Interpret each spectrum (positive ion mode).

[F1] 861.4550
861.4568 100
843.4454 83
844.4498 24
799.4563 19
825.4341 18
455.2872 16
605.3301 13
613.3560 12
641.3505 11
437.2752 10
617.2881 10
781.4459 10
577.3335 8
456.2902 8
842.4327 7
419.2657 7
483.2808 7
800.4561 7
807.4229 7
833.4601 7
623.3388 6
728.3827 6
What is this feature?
Losses from the precursor: H2O to 843.4454, 2 H2O to 825.4341. No formula scored well. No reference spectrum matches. RT = 295 s

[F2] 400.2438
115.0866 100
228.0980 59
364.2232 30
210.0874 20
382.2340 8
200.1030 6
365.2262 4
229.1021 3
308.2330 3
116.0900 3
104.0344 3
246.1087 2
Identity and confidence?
Likely formula C19H33N3O6 ([M+H]+, ion C19H34N3O6+). RT = 297 s.
Structure candidates for C19H33N3O6 [M+H]+, most likely first: CCCCCCCCCC(=O)NC(C(=O)NC1CCCNC1=O)C(O)C(=O)O (in silico): 12%; none of these: 88%
Peak formulas, by exact mass: 115.0866 C5H11N2O+; 200.1030 C8H14N3O3+; 210.0874 C9H12N3O3+; 228.0980 C9H14N3O4+; 364.2232 C19H30N3O4+ (2 H2O lost); 382.2340 C19H32N3O5+ (H2O lost)

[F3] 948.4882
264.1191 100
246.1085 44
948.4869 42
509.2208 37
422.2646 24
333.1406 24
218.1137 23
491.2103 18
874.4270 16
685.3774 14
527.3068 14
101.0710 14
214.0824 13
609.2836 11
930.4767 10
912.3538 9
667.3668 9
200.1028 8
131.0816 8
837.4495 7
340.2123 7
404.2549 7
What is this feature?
Losses from the precursor: H2O to 930.4767. Low-mass fragments fit 131.0816 C5H11N2O2+, 101.0710 C4H9N2O+. No formula scored well. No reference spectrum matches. RT = 298 s

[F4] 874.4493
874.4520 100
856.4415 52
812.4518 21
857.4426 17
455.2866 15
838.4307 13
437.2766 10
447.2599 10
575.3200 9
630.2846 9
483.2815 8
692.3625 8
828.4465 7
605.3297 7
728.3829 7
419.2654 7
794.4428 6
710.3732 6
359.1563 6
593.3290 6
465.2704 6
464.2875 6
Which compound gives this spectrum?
Losses from the precursor: H2O to 856.4415, 2 H2O to 838.4307, CH2O2 to 828.4465. No formula scored well. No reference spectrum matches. RT = 299 s

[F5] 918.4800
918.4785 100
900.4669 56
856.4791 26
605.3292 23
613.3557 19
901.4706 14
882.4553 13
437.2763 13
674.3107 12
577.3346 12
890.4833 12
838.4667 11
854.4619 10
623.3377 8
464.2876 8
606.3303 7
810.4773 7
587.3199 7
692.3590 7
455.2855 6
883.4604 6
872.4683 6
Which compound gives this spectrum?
Losses from the precursor: CO to 890.4833, CH2O2 + H2O to 854.4619. No formula scored well. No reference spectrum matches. RT = 301 s

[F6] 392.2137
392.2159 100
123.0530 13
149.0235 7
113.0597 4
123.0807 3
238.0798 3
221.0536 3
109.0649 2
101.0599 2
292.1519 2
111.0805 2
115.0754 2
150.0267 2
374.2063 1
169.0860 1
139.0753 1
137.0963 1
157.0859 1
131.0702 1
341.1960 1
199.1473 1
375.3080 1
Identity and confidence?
Low-mass fragments fit 157.0859 C8H13O3+, 137.0963 C9H13O+, 131.0702 C6H11O3+, 123.0807 C8H11O+, 115.0754 C6H11O2+, 113.0597 C6H9O2+, 111.0805 C7H11O+, 109.0649 C7H9O+, 101.0599 C5H9O2+. No formula scored well. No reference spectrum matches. RT = 305 s

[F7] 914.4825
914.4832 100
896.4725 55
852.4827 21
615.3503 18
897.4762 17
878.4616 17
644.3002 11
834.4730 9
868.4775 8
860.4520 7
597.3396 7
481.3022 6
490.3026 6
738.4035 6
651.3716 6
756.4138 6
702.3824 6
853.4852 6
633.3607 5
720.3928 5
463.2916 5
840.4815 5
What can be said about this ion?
Losses from the precursor: H2O to 896.4725, 2 H2O to 878.4616, CH2O2 to 868.4775, 3 H2O to 860.4520. No formula scored well. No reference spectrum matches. RT = 312 s

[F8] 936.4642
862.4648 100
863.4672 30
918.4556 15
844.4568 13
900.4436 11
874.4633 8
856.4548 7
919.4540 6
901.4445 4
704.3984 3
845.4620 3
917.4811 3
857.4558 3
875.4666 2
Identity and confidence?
Losses from the precursor: H2O to 918.4556, 2 H2O to 900.4436, C2H2O3 to 862.4648. No formula scored well. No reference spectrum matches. RT = 314 s

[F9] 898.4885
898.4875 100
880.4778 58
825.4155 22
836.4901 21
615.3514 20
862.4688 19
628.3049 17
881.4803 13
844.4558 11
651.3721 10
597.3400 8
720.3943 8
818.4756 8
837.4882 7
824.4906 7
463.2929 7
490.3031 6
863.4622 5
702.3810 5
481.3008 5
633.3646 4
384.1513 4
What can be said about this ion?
Tentative composition C40H68N9O14+. The call may need more than this one scan. RT = 314 s.
Peak formulas, by exact mass: 824.4906 C38H66N9O11+ (C2H2O3 lost); 825.4155 C37H59N7O14+•; 836.4901 C39H66N9O11+ (CH2O3 lost); 844.4558 C40H62N9O11+ (3 H2O lost); 862.4688 C40H64N9O12+ (2 H2O lost); 880.4778 C40H66N9O13+ (H2O lost); 898.4875 C40H68N9O14+ precursor

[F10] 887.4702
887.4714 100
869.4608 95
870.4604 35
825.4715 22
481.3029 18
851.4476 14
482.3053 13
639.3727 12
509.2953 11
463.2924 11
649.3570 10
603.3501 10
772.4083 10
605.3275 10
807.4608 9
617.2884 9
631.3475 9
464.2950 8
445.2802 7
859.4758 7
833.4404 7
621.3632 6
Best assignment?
Losses from the precursor: H2O to 869.4608, 2 H2O to 851.4476. No formula scored well. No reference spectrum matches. RT = 316 s

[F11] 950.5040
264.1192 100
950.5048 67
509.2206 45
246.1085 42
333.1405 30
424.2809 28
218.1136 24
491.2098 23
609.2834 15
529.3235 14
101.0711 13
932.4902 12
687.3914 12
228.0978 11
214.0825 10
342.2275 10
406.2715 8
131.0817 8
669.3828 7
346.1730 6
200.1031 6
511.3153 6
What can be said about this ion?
Low-mass fragments fit 131.0817 C5H11N2O2+, 101.0711 C4H9N2O+. No formula scored well. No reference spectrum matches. RT = 319 s

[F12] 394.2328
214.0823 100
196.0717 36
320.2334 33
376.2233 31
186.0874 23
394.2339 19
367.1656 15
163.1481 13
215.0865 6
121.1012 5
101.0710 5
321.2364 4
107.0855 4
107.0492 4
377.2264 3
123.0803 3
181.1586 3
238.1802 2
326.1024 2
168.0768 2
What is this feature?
Tentative composition C20H32N3O5+. Another ion of the same compound would help confirm this. RT = 320 s.
Peak formulas, by exact mass: 101.0710 C4H9N2O+; 121.1012 C9H13+; 163.1481 C12H19+; 186.0874 C7H12N3O3+; 196.0717 C8H10N3O3+; 214.0823 C8H12N3O4+; 320.2334 C18H30N3O2+ (C2H2O3 lost); 376.2233 C20H30N3O4+ (H2O lost); 394.2339 C20H32N3O5+ precursor

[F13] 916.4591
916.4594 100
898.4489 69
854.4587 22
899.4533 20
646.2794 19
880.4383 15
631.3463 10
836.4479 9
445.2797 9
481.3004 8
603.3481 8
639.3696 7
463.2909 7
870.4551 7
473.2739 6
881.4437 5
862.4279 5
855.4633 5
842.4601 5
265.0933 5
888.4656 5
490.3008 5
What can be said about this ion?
Tentative composition C50H66N3O13+. RT = 335 s.
Peak formulas, by exact mass: 445.2797 C23H41O8+; 463.2909 C23H43O9+; 473.2739 C24H41O9+; 481.3004 C23H45O10+; 490.3008 C24H44NO9+; 646.2794 C37H42O10+•; 836.4479 C49H62N3O9+ (CH4O4 lost); 842.4601 C48H64N3O10+ (C2H2O3 lost); 854.4587 C49H64N3O10+ (CH2O3 lost); 862.4279 C50H60N3O10+ (3 H2O lost); 870.4551 C49H64N3O11+ (CH2O2 lost); 880.4383 C50H62N3O11+ (2 H2O lost); 888.4656 C49H66N3O12+ (CO lost); 898.4489 C50H64N3O12+ (H2O lost); 916.4594 C50H66N3O13+ precursor

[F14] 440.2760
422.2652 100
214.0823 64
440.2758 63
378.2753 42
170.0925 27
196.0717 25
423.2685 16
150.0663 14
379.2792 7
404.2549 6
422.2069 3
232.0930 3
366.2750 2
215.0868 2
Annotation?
Tentative composition C22H38N3O6+. RT = 340 s.
Peak formulas, by exact mass: 150.0663 C7H8N3O+; 170.0925 C7H12N3O2+; 196.0717 C8H10N3O3+; 214.0823 C8H12N3O4+; 378.2753 C21H36N3O3+ (CH2O3 lost); 404.2549 C22H34N3O4+ (2 H2O lost); 422.2652 C22H36N3O5+ (H2O lost); 440.2758 C22H38N3O6+ precursor

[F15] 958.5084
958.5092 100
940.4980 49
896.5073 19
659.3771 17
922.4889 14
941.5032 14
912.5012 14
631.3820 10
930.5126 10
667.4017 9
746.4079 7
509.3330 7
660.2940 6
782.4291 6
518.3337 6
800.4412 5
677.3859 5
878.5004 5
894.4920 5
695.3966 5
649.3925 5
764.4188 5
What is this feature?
Losses from the precursor: H2O to 940.4980, CO to 930.5126, 2 H2O to 922.4889, CH2O2 to 912.5012. No formula scored well. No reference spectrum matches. RT = 354 s

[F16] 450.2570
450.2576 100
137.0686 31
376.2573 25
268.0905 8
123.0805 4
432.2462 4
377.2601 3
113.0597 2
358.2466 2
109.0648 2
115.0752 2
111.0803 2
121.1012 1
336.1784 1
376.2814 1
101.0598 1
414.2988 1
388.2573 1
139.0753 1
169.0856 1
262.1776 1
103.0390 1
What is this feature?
Losses from the precursor: H2O to 432.2462, C2H2O3 to 376.2573. Low-mass fragments fit 123.0805 C8H11O+, 115.0752 C6H11O2+, 113.0597 C6H9O2+, 111.0803 C7H11O+, 109.0648 C7H9O+. No formula scored well. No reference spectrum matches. RT = 355 s

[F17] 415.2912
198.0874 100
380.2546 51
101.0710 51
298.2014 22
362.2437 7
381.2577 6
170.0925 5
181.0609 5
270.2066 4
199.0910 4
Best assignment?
Tentative composition C20H39N4O5+. Another ion of the same compound would help confirm this. RT = 363 s.
Peak formulas, by exact mass: 101.0710 C4H9N2O+; 170.0925 C7H12N3O2+; 181.0609 C8H9N2O3+; 198.0874 C8H12N3O3+; 298.2014 C16H28NO4+; 362.2437 C20H32N3O3+ (2 H2O + NH3 lost); 380.2546 C20H34N3O4+ (H2O + NH3 lost)

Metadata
Organism: Pseudomonas sp. GV012
Mass spectrometer: Q Exactive
Medium: R2A
Method: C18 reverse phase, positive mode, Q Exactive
Extract: methanol-water (1:1)
Material: culture supernatant
Strain: Pseudomonas sp. GV012
Data set: Populus trees 153 microbial isolates
Accession: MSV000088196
